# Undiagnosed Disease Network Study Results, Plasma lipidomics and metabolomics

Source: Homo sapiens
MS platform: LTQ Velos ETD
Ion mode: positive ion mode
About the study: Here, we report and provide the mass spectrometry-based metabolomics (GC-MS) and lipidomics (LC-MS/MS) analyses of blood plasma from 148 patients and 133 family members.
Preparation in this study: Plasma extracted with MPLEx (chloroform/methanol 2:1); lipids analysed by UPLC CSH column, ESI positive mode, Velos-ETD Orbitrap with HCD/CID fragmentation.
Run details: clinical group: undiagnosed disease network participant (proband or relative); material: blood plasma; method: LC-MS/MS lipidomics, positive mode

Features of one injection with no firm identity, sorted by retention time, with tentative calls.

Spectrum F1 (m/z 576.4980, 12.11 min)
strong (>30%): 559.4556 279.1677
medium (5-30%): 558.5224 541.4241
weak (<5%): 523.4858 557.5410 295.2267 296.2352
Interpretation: Best ion formula, uncertain: C36H66NO4+. This scan alone may not settle the call.

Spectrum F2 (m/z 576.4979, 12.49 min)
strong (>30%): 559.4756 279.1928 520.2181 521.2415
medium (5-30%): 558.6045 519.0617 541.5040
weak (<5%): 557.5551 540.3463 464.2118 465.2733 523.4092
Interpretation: Composition C36H66NO4+; not identified further. This scan alone may not settle the call.

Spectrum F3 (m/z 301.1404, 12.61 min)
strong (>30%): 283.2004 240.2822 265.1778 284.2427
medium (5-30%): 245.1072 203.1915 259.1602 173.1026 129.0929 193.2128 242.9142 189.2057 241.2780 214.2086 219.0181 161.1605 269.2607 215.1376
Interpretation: Best ion formula, uncertain: C16H22NaO4+. This scan alone may not settle the call. Some main peaks are unassigned, so the spectrum may be mixed.

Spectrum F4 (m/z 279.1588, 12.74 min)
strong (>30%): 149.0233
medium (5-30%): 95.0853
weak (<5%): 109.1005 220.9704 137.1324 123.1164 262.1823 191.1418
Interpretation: Ion C16H23O4+, likely [M+H]+ of C16H22O4; structure open. Class: Benzene and substituted derivatives. (p = 0.93).
Possible structures for C16H22O4 [M+H]+ (probability): Dibutyl phthalate, CCCCOC(=O)c1ccccc1C(=O)OCCCC (0.30); Diisobutyl phthalate, CC(C)COC(=O)c1ccccc1C(=O)OCC(C)C (0.11); MEHP, CCCCC(CC)COC(=O)c1ccccc1C(=O)O (0.08); Octyl hydrogen phthalate, CCCCCCCCOC(=O)c1ccccc1C(=O)O (0.05); not listed (0.46)
Assigned peaks: 149.0233 = C8H5O3+ loss of C8H18O; 109.1005 = C8H13+ loss of C8H10O4; 95.0853 = C7H11+ loss of C9H12O4

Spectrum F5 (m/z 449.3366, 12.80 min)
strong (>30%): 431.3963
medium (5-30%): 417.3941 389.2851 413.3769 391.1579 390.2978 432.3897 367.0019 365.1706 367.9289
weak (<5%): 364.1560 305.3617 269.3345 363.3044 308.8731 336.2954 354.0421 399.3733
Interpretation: Best ion formula, uncertain: C26H45N2O4+. This scan alone may not settle the call. Some main peaks are unassigned, so the spectrum may be mixed.

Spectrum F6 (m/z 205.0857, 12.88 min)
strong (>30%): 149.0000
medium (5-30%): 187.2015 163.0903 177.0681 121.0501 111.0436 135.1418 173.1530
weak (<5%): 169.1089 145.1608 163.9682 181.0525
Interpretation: Best ion formula, uncertain: C12H13O3+. This scan alone may not settle the call. Some main peaks are unassigned, so the spectrum may be mixed.

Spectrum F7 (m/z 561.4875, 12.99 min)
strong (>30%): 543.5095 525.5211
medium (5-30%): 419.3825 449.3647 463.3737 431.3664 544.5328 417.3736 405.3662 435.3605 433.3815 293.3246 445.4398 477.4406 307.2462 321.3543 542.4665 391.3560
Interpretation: Composition C36H65O4+; not identified further. This scan alone may not settle the call. Some main peaks are unassigned, so the spectrum may be mixed.

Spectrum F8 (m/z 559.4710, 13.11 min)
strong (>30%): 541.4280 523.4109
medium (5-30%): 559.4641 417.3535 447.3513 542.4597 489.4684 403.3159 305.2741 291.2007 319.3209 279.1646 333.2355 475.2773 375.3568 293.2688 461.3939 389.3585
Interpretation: Composition C36H63O4+; not identified further. This scan alone may not settle the call. Some main peaks are unassigned, so the spectrum may be mixed.

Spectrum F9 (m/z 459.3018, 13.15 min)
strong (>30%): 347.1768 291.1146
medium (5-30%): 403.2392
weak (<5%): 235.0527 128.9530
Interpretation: Best ion formula, uncertain: C28H44O3P+. Class: Benzene and substituted derivatives. (p = 0.78).
Possible structures for C28H43O3P [M+H]+ (probability): bis(2,4-ditert-butylphenyl) hydrogen phosphite, CC(C)(C)c1ccc(OP(O)Oc2ccc(C(C)(C)C)cc2C(C)(C)C)c(C(C)(C)C)c1 (0.45); not listed (0.55)
Assigned peaks: 403.2392 = C24H36O3P+ loss of C4H8; 347.1768 = C20H28O3P+ loss of C8H16; 291.1146 = C16H20O3P+ loss of C12H24

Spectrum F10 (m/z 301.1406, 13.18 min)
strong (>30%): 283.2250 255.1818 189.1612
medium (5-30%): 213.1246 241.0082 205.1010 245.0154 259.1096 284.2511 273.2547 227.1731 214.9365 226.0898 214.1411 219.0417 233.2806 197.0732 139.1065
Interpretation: Best ion formula, uncertain: C16H22NaO4+. Some main peaks are unassigned, so the spectrum may be mixed.

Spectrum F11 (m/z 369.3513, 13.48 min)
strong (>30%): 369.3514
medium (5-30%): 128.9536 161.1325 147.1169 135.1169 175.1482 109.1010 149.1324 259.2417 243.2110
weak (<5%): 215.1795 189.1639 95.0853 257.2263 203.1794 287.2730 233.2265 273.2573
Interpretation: Tentatively Cholesterol, CC(C)CCCC(C)C1CCC2C3CC=C4CC(O)CCC4(C)C3CCC12C (C27H46O, [M+H-H2O]+). Class: Steroids and steroid derivatives. (p = 0.61).
Possible structures for C27H46O [M+H-H2O]+ (probability): Cholesterol, CC(C)CCCC(C)C1CCC2C3CC=C4CC(O)CCC4(C)C3CCC12C (0.61); not listed (0.39)
Assigned peaks: 369.3514 = C27H45+ precursor; 287.2730 = C21H35+ loss of C6H10; 273.2573 = C20H33+ loss of C7H12; 259.2417 = C19H31+ loss of C8H14; 257.2263 = C19H29+ loss of C8H16; 243.2110 = C18H27+ loss of C9H18; 233.2265 = C17H29+ loss of C10H16; 215.1795 = C16H23+ loss of C11H22; 203.1794 = C15H23+ loss of C12H22; 189.1639 = C14H21+ loss of C13H24; 175.1482 = C13H19+ loss of C14H26; 161.1325 = C12H17+; 149.1324 = C11H17+; 147.1169 = C11H15+; 135.1169 = C10H15+; 109.1010 = C8H13+; 95.0853 = C7H11+

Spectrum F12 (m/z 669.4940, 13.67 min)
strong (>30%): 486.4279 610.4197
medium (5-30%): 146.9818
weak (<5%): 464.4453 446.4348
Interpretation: Tentatively the lipid SM 30:1;O2 (C35H71N2O6P, [M+Na]+). (p = 0.54).
Assigned peaks: 610.4197 = C32H62NNaO6P+ loss of C3H9N; 486.4279 = C30H57NNaO2+ loss of C5H14NO4P; 146.9818 = C2H5NaO4P+

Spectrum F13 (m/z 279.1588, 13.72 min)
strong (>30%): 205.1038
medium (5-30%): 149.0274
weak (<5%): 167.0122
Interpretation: Composition C16H23O4+; not identified further. This scan alone may not settle the call. Some main peaks are unassigned, so the spectrum may be mixed.

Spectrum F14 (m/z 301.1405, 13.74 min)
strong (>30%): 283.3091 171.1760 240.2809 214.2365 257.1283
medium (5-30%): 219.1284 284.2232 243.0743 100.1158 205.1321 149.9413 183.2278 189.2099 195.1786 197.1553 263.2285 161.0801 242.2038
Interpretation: Best ion formula, uncertain: C16H22NaO4+. Another ion of the same compound would help confirm this. Some main peaks are unassigned, so the spectrum may be mixed.

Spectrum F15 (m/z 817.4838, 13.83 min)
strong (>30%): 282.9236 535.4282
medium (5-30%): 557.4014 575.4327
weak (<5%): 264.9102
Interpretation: Best ion formula, uncertain: C40H75NaO13P+. This scan alone may not settle the call. Some main peaks are unassigned, so the spectrum may be mixed.

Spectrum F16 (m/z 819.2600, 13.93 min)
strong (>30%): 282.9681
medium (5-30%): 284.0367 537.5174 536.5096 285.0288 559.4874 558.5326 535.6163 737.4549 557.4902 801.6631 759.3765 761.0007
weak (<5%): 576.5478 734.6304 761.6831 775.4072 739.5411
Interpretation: Best ion formula, uncertain: C44H44NaO14+.

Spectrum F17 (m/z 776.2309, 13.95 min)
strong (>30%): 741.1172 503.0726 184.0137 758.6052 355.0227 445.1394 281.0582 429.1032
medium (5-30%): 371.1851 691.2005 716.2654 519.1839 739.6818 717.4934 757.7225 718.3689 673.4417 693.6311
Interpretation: Likely siloxane background ion. This scan alone may not settle the call. (p = 0.93)

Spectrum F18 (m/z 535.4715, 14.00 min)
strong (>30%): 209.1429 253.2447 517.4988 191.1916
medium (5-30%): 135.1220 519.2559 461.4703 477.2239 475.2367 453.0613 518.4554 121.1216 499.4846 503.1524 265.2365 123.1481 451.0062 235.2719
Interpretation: Composition C34H63O4+; not identified further. This scan alone may not settle the call. Some main peaks are unassigned, so the spectrum may be mixed.

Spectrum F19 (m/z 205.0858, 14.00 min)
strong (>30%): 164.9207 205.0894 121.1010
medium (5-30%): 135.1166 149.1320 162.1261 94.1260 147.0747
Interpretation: Best ion formula, uncertain: C12H13O3+. This scan alone may not settle the call.

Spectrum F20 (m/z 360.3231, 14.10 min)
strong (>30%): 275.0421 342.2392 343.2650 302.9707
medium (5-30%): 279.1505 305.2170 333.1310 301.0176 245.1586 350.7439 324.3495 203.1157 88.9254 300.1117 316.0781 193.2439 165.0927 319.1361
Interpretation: Composition C22H43NNaO+; not identified further. Another ion of the same compound would help confirm this. Some main peaks are unassigned, so the spectrum may be mixed.

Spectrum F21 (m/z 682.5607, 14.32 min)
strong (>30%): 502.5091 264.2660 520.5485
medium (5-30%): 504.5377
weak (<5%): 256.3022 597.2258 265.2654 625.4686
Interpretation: Likely inorganic or metal-containing ion. (p = 0.80)

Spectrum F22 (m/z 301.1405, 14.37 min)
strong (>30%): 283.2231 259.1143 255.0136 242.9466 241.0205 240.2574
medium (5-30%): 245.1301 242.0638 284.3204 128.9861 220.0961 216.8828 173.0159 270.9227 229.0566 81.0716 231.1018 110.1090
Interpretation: Best ion formula, uncertain: C16H22NaO4+. This scan alone may not settle the call. Some main peaks are unassigned, so the spectrum may be mixed.

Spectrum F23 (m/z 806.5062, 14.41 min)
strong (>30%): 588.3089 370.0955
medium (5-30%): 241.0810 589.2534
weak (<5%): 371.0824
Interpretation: Ion C48H69N3NaO6+, likely [M+Na]+ of C48H69N3O6; structure open. Class: Benzene and substituted derivatives. This scan alone may not settle the call. (p = 0.75).
Possible structures for C48H69N3O6 [M+Na]+ (probability): Irganox 3114, CC(C)(C)c1cc(Cn2c(=O)n(Cc3cc(C(C)(C)C)c(O)c(C(C)(C)C)c3)c(=O)n(Cc3cc(C(C)(C)C)c(O)c(C(C)(C)C)c3)c2=O)cc(C(C)(C)C)c1O (0.30); not listed (0.70)
Assigned peaks: 241.0810 = C10H13N2O5+

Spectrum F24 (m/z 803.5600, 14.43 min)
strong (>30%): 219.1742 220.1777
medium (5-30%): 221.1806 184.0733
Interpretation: Best ion formula, uncertain: C48H73N4O6+. What was isolated is the M+2 isotope of that ion. (p = 0.51)

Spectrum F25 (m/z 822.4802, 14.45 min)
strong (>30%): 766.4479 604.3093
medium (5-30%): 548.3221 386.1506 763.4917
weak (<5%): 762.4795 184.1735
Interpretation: Best ion formula, uncertain: C48H69KN3O6+. Another ion of the same compound would help confirm this.
